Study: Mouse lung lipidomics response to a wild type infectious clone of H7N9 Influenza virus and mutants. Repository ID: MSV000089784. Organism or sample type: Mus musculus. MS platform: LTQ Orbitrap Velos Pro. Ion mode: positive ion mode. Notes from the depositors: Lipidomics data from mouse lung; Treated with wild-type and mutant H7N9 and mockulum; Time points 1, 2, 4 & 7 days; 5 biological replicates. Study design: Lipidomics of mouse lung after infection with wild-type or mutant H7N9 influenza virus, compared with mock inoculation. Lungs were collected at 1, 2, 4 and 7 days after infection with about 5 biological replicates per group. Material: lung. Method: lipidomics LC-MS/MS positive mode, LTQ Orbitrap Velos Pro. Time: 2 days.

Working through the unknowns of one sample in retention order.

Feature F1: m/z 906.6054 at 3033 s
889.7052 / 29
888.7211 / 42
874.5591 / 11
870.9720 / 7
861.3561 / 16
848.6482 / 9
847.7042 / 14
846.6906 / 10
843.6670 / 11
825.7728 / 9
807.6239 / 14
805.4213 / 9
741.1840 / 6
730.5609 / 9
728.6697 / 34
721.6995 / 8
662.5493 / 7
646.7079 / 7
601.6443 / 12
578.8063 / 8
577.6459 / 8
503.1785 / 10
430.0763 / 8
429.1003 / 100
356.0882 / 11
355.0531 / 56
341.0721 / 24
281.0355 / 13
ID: Best ion formula, uncertain: C47H89NO13P+.

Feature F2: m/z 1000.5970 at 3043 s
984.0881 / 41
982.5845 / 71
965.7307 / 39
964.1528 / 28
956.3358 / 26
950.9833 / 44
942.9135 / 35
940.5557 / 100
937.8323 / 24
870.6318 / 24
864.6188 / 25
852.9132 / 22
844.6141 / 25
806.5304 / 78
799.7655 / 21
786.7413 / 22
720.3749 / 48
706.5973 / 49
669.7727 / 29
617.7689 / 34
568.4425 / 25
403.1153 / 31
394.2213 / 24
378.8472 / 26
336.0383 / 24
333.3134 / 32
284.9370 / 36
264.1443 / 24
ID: Best ion formula, uncertain: C55H86NO15+.

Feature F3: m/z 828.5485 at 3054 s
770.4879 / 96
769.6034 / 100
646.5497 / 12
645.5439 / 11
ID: Composition C46H80NNaO8P+; not identified further. Class: Glycerophospholipids. This scan alone may not settle the call.
Assigned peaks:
  m/z 770.4879 C43H72NaO8P+•

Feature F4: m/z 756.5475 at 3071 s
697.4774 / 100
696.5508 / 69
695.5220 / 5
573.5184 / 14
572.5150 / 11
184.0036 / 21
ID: Precursor loses C3H9N to 697.4774. Formula: undetermined. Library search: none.

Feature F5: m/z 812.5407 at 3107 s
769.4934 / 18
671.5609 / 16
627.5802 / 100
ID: Composition C44H79NO10P+; not identified further. This scan alone may not settle the call.

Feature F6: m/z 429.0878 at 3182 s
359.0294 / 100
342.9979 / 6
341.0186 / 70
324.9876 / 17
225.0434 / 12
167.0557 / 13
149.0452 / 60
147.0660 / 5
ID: Reads as siloxane background ion.

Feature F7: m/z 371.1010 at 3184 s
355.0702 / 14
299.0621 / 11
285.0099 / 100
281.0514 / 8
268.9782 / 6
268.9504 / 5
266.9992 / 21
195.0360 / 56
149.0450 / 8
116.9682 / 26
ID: Reads as siloxane background ion.

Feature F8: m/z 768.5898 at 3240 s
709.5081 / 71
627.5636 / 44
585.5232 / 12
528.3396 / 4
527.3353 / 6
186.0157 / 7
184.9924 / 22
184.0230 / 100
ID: Best ion formula, uncertain: C44H83NO7P+.

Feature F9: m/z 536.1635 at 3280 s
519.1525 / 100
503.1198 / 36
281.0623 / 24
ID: Reads as siloxane background ion. This scan alone may not settle the call.

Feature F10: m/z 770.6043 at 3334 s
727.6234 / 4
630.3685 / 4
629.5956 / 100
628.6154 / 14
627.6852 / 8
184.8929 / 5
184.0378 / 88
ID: Best ion formula, uncertain: C44H85NO7P+.

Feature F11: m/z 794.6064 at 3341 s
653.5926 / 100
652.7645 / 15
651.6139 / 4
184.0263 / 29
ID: Best ion formula, uncertain: C46H85NO7P+.

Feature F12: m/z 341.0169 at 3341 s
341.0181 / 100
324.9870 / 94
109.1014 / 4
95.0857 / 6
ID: By mass alone: 95.0857 C7H11+. Formula candidates: C10H13O11S+ 0.23. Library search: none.

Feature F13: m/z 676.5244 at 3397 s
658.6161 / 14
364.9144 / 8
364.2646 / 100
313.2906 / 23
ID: C37H75NO7P+; most likely C37H74NO7P as [M+H]+. No structure assigned. This scan alone may not settle the call.
Assigned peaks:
  m/z 364.2646 C25H34NO+

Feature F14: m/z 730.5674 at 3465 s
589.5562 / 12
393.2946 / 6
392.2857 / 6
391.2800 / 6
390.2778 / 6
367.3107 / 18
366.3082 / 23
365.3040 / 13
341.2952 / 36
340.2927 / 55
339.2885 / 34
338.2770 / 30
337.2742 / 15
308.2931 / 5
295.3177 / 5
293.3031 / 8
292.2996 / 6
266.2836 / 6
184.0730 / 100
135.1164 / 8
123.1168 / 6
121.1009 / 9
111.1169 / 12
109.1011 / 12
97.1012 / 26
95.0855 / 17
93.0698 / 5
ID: By mass alone: 135.1164 C10H15+, 123.1168 C9H15+, 121.1009 C9H13+, 111.1169 C8H15+, 109.1011 C8H13+, 97.1012 C7H13+, 95.0855 C7H11+. Formula: undetermined. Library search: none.

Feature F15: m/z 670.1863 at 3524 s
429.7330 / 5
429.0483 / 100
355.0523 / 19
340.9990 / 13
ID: Reads as siloxane background ion. This scan alone may not settle the call.

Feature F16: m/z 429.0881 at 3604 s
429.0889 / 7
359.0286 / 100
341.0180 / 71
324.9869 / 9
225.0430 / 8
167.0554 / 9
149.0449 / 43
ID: Reads as siloxane background ion.

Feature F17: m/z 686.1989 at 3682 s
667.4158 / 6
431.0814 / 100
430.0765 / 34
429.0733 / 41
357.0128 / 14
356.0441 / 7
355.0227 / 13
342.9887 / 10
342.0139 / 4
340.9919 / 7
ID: Reads as siloxane background ion. This scan alone may not settle the call.

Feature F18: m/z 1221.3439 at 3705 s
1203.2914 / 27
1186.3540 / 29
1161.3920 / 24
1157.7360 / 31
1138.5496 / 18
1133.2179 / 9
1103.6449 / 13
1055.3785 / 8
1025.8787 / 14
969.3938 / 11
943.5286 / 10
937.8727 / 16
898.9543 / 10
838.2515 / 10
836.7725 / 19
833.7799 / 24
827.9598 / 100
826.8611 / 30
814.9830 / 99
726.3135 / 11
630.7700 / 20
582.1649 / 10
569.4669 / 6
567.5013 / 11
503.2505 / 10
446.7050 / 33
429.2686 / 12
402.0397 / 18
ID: Best ion formula, uncertain: C62H61O26+. Some main peaks are unassigned, so the spectrum may be mixed.

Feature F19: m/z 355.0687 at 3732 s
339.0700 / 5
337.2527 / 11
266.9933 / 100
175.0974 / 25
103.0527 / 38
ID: Reads as siloxane background ion. This scan alone may not settle the call.
